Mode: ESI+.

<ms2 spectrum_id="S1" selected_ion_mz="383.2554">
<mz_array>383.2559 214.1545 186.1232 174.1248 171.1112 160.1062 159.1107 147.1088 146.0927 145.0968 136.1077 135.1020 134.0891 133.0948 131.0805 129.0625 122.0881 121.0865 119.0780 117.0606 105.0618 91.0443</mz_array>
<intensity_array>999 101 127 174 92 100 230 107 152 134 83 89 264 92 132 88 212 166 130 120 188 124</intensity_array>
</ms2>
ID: Fragments with one fitting formula: 131.0805 C5H11N2O2+. RT = 7.8 min

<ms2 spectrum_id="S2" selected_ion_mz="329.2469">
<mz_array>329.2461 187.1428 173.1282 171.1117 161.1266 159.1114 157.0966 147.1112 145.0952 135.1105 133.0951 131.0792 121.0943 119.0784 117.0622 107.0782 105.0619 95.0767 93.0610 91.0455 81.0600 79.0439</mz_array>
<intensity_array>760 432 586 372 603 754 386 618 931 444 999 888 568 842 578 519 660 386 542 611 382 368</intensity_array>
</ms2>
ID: Ion formula probably C22H33O2+. This scan alone may not settle the call. Much of the strong signal is not assigned to this ion. RT = 7.9 min

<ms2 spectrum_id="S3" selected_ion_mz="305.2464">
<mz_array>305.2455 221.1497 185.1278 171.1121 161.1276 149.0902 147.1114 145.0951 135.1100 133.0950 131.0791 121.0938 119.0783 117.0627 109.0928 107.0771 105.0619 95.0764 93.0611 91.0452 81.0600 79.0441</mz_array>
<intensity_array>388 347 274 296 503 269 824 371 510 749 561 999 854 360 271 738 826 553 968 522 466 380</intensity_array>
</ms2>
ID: Not annotated. RT = 8.0 min

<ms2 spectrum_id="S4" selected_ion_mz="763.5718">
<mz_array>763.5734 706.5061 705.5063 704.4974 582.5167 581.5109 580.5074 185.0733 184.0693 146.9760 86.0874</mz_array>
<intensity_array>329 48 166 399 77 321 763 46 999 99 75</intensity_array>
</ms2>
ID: Composition C42H81N2NaO6P+; not identified further. RT = 8.4 min

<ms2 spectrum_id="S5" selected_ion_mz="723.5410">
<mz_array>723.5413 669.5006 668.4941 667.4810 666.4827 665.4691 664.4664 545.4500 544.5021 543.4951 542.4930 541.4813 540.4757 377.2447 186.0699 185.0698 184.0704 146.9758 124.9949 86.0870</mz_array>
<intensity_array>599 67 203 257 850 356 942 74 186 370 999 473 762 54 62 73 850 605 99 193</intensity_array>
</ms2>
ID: Peaks explained: 668.4941 C36H72NNaO6P+, 544.5021 C34H67NNaO2+, 540.4757 C36H62NO2+. Likely the lipid SM 34:2;O2 (C39H77N2O6P, [M+Na]+). RT = 8.6 min

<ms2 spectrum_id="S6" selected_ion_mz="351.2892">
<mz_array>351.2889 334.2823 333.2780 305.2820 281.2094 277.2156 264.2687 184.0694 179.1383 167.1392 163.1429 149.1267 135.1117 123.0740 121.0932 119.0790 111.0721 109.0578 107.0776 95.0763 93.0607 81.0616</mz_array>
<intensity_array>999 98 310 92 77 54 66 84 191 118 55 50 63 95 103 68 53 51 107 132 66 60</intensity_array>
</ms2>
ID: Losses from the precursor: CH2O2 to 305.2820. Fragments: 305.2820 C21H37O+, 281.2094 C17H29O3+, 277.2156 C18H29O2+. Ion C22H39O3+, likely [M+H]+ of C22H38O3; structure open. RT = 8.7 min

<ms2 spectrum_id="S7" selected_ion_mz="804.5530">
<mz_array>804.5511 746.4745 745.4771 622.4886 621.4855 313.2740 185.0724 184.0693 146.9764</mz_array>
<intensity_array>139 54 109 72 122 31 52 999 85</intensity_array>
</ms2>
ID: Peaks explained: 745.4771 C43H70O8P+, 621.4855 C41H65O4+. Composition C46H79NO8P+; not identified further. RT = 9.0 min

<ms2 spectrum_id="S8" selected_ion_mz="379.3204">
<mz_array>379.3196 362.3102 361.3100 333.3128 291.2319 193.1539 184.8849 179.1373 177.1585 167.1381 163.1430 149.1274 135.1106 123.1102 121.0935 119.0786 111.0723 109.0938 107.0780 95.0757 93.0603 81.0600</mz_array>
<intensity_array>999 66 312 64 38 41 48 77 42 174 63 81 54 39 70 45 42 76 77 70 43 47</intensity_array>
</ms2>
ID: Losses from the precursor: CH2O2 to 333.3128. Composition C24H43O3+; not identified further. This scan alone may not settle the call. RT = 9.3 min

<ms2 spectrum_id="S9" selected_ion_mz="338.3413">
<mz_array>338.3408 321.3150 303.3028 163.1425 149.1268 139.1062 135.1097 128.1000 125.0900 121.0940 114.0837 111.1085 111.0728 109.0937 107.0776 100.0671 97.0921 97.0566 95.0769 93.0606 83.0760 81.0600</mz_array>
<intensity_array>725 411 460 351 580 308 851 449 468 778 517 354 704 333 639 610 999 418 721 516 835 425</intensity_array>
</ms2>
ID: Losses from the precursor: H2O + NH3 to 303.3028. Ion formula probably C22H44NO+. This scan alone may not settle the call. Much of the strong signal is not assigned to this ion. RT = 9.5 min

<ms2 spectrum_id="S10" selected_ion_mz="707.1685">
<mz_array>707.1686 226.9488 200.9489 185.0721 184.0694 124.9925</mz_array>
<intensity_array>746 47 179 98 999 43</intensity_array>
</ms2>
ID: Likely siloxane background ion. This scan alone may not settle the call. RT = 9.7 min

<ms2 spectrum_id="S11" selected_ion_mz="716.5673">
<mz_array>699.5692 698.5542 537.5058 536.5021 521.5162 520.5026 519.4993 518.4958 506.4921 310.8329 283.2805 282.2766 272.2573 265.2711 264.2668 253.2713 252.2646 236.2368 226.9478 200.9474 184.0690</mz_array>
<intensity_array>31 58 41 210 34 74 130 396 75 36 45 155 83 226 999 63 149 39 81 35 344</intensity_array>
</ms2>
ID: Losses from the precursor: C6H12O6 to 536.5021. A weak lead: HexCer 34:1;O3, C40H77NO9, [M+H]+. This scan alone may not settle the call. RT = 9.7 min

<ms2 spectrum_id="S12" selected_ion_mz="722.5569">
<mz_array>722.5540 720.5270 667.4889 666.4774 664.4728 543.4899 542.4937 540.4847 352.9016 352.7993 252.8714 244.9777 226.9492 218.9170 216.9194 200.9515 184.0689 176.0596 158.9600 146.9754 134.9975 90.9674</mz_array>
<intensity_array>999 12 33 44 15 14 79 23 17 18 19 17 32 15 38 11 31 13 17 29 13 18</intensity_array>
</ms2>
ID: Composition C40H77NNaO8+; not identified further. Another ion of the same compound would help confirm this. RT = 9.9 min

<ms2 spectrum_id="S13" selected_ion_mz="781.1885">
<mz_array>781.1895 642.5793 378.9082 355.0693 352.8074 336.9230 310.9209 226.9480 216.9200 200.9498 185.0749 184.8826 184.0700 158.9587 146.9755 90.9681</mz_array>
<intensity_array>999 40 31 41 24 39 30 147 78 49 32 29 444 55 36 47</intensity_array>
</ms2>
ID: Likely siloxane background ion. This scan alone may not settle the call. RT = 10.2 min

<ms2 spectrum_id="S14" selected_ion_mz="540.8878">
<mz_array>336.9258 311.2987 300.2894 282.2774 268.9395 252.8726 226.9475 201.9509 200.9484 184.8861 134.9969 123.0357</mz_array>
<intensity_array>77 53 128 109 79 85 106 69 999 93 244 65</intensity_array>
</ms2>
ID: Likely inorganic or metal-containing ion. RT = 10.2 min

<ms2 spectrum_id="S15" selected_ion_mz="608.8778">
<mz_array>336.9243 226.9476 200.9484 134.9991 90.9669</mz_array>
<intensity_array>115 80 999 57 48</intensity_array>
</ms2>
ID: Likely inorganic or metal-containing ion. RT = 10.3 min

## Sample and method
Sample origin: Kyphosus vaigiensis
Acquired on: maXis
Preparation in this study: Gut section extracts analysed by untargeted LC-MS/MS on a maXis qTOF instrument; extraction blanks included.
Material: stomach
Treatment: Gracilaria diet
Setting: farmed
Project: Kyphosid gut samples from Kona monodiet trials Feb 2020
